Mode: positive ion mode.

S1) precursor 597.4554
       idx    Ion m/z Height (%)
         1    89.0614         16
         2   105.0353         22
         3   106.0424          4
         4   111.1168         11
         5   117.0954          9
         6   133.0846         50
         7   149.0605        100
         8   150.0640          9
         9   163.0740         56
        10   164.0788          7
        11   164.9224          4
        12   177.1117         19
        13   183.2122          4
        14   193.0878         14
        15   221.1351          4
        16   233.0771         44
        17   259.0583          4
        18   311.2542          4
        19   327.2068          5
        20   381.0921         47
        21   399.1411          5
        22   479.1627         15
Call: Tentative composition C31H65O10+. This scan alone may not settle the call. Retention time: 7.6 min.

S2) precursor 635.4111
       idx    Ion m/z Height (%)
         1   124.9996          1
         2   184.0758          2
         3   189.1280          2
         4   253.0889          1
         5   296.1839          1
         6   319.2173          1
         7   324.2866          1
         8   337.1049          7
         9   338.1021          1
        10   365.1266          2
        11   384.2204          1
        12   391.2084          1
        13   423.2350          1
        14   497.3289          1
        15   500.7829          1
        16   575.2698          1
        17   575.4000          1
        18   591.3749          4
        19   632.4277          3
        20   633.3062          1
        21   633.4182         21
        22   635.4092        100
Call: Tentative composition C31H64KO10+. Another ion of the same compound would help confirm this. Retention time: 7.6 min.

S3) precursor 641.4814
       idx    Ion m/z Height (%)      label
         1    89.0593         61  C4H9O2+
         2   117.0904         13 C6H13O2+
         3   127.1472         16   C9H19+
         4   133.0852        100 C6H13O3+
         5   134.0901         10
         6   135.1017          7 C6H15O3+
         7   177.1102         44
         8   183.2072         13
         9   184.2143          7
        10   221.1410          7
        11   271.2609          9
        12   315.2920          8
        13   325.1936         12
        14   326.2099          7
        15   337.1051         22
        16   345.2287          7
        17   365.1305          8
        18   393.3595          9
        19   411.3617         17
        20   429.3673         13
        21   445.3625          8
        22   639.4296          7
Call: Likely formula C33H68O11 ([M+H]+, ion C33H69O11+). Class: Organooxygen compounds. Retention time: 7.6 min.
Candidates for C33H68O11 [M+H]+, with the chance of each: 0.31 C13-Alcohol-10-ethoxylate, CCCCCCCCCCCCCOCCOCCOCCOCCOCCOCCOCCOCCOCCOCCO | 0.69 none of these

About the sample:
Organism: Homo sapiens
MS platform: maXis
Study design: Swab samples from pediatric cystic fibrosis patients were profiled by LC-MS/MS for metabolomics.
Clinical group: pediatric cystic fibrosis
Method: maXis LC-MS/MS
Dataset: Pediatric CF samples
Repository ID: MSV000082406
